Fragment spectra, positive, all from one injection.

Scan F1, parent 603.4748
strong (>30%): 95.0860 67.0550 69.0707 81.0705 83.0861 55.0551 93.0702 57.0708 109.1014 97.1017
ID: Low-mass fragments fit 109.1014 C8H13+, 97.1017 C7H13+, 95.0860 C7H11+, 93.0702 C7H9+, 83.0861 C6H11+, 81.0705 C6H9+. tR 1334 s.

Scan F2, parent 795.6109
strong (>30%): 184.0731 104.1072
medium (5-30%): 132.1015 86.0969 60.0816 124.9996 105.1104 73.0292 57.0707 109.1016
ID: Low-mass fragments fit 109.1016 C8H13+, 104.1072 C5H14NO+, 86.0969 C5H12N+. Possible markers: 104.1072 (choline). tR 1337 s.

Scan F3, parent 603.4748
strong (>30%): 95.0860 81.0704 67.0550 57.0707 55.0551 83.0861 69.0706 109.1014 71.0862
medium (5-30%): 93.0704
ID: Low-mass fragments fit 109.1014 C8H13+, 95.0860 C7H11+, 93.0704 C7H9+, 83.0861 C6H11+, 81.0704 C6H9+, 71.0862 C5H11+, 69.0706 C5H9+. tR 1338 s.

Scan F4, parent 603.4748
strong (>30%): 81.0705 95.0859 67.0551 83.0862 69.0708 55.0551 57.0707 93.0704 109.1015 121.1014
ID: Low-mass fragments fit 121.1014 C9H13+, 109.1015 C8H13+, 95.0859 C7H11+, 93.0704 C7H9+, 83.0862 C6H11+, 81.0705 C6H9+. tR 1342 s.

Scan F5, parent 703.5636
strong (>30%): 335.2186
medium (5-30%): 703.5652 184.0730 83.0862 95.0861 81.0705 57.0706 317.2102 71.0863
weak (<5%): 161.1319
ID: Best ion formula, uncertain: C45H76NaO4+. tR 1343 s.

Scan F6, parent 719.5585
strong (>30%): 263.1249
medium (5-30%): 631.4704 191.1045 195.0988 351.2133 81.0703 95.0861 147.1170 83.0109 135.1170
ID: Best ion formula, uncertain: C45H76NaO5+. tR 1347 s.

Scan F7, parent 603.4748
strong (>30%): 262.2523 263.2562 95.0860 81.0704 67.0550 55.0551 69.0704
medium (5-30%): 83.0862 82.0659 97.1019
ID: Low-mass fragments fit 97.1019 C7H13+, 95.0860 C7H11+, 83.0862 C6H11+, 82.0659 C5H8N+, 81.0704 C6H9+, 69.0704 C5H9+, 67.0550 C5H7+. tR 1350 s.

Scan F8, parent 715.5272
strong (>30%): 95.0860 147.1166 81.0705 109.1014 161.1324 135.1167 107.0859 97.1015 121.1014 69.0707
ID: Low-mass fragments fit 121.1014 C9H13+, 109.1014 C8H13+, 107.0859 C8H11+, 97.1015 C7H13+, 95.0860 C7H11+, 81.0705 C6H9+. tR 1351 s.

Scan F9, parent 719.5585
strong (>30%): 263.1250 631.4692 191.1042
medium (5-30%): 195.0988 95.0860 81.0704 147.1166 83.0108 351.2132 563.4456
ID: Best ion formula, uncertain: C45H76NaO5+. tR 1351 s.

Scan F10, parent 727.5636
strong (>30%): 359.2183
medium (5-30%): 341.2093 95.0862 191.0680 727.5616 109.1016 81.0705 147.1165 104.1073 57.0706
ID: Best ion formula, uncertain: C47H76NaO4+. tR 1351 s.

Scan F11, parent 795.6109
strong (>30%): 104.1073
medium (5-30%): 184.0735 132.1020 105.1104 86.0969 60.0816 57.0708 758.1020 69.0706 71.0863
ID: Low-mass fragments fit 132.1020 C6H14NO2+, 104.1073 C5H14NO+, 86.0969 C5H12N+, 71.0863 C5H11+, 69.0706 C5H9+. Possible markers: 104.1073 (choline). tR 1353 s.

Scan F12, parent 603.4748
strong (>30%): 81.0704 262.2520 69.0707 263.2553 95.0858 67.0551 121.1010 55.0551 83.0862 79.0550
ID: Low-mass fragments fit 95.0858 C7H11+, 83.0862 C6H11+, 81.0704 C6H9+, 79.0550 C6H7+. tR 1354 s.

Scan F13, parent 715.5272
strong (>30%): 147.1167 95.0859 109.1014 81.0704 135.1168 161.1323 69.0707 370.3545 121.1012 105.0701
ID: Low-mass fragments fit 109.1014 C8H13+, 105.0701 C8H9+, 95.0859 C7H11+, 81.0704 C6H9+. tR 1355 s.

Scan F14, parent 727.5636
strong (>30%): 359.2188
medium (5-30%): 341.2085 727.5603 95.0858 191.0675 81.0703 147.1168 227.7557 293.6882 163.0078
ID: Low-mass fragments fit 95.0858 C7H11+, 81.0703 C6H9+. tR 1355 s.

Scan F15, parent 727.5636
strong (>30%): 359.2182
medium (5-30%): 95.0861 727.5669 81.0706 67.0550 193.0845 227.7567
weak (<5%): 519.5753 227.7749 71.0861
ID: Low-mass fragments fit 95.0861 C7H11+, 81.0706 C6H9+, 67.0550 C5H7+. tR 1359 s.

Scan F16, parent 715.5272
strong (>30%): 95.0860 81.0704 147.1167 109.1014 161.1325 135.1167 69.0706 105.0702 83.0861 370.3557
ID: Low-mass fragments fit 109.1014 C8H13+, 105.0702 C8H9+, 95.0860 C7H11+, 83.0861 C6H11+, 81.0704 C6H9+, 69.0706 C5H9+. tR 1363 s.

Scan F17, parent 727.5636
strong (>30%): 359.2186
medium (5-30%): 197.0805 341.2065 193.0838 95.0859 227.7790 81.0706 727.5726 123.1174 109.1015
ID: Low-mass fragments fit 123.1174 C9H15+, 109.1015 C8H13+, 95.0859 C7H11+, 81.0706 C6H9+. tR 1364 s.

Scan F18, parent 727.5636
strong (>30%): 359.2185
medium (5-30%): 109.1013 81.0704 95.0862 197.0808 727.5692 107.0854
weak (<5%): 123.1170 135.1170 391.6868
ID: Low-mass fragments fit 109.1013 C8H13+, 95.0862 C7H11+, 81.0704 C6H9+. tR 1368 s.

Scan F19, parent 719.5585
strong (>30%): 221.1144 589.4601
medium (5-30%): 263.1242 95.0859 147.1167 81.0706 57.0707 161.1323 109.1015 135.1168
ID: Low-mass fragments fit 109.1015 C8H13+, 95.0859 C7H11+, 81.0706 C6H9+. tR 1372 s.

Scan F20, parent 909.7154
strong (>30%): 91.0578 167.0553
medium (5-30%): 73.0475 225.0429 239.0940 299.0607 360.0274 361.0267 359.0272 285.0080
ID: Unassigned. tR 1373 s.

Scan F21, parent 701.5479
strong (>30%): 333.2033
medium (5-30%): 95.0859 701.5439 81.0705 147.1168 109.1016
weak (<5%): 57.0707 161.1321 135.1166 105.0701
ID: Best ion formula, uncertain: C45H74NaO4+. tR 1375 s.

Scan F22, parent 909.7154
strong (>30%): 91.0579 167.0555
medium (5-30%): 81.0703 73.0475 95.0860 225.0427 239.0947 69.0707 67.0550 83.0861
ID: Best ion formula, uncertain: C55H98NaO8+. This spectrum alone may not be enough to confirm it. tR 1378 s.

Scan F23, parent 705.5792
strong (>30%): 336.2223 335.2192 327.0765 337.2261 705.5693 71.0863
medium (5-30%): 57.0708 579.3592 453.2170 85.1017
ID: Low-mass fragments fit 85.1017 C6H13+. tR 1380 s.

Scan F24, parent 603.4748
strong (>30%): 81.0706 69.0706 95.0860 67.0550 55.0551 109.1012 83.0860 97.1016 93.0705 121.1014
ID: Formula candidates: C34H68O6P+ 0.62. If right, neutral C34H67O6P, [M+H]+. Under C34H68O6P+: main product ions: 121.1014 C9H13+, 109.1012 C8H13+, 97.1016 C7H13+, 95.0860 C7H11+, 93.0705 C7H9+, 83.0860 C6H11+, 81.0706 C6H9+, 69.0706 C5H9+, 67.0550 C5H7+, 55.0551 C4H7+. tR 1383 s.

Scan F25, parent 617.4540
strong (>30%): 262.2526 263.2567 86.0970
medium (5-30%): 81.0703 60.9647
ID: Low-mass fragments fit 86.0970 C5H12N+, 81.0703 C6H9+. Possible markers: 86.0970 (leucine or isoleucine immonium). tR 1383 s.

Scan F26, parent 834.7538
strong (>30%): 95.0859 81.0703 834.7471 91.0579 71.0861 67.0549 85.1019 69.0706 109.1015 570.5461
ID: Low-mass fragments fit 109.1015 C8H13+, 95.0859 C7H11+, 85.1019 C6H13+, 81.0703 C6H9+, 71.0861 C5H11+, 69.0706 C5H9+, 67.0549 C5H7+. tR 1392 s.

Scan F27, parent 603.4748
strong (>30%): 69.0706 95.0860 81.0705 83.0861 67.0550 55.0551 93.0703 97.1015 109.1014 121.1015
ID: Low-mass fragments fit 121.1015 C9H13+, 109.1014 C8H13+, 97.1015 C7H13+, 95.0860 C7H11+, 93.0703 C7H9+, 83.0861 C6H11+, 81.0705 C6H9+, 67.0550 C5H7+. tR 1392 s.

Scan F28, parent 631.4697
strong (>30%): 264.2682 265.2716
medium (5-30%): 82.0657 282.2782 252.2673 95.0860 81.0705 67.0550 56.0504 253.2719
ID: Low-mass fragments fit 95.0860 C7H11+, 82.0657 C5H8N+, 81.0705 C6H9+, 67.0550 C5H7+. tR 1392 s.

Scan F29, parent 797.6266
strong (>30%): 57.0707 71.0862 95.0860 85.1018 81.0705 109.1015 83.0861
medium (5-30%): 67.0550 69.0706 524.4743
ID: Low-mass fragments fit 109.1015 C8H13+, 95.0860 C7H11+, 85.1018 C6H13+, 83.0861 C6H11+, 81.0705 C6H9+, 71.0862 C5H11+. tR 1403 s.

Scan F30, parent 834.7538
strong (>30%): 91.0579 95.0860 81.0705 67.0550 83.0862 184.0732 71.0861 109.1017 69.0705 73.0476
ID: Low-mass fragments fit 109.1017 C8H13+, 95.0860 C7H11+, 83.0862 C6H11+, 81.0705 C6H9+, 71.0861 C5H11+, 69.0705 C5H9+. tR 1405 s.

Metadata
Source: Homo sapiens
Acquired on: Q Exactive Plus
Material: blood plasma
Extract: MTBE/methanol
Title: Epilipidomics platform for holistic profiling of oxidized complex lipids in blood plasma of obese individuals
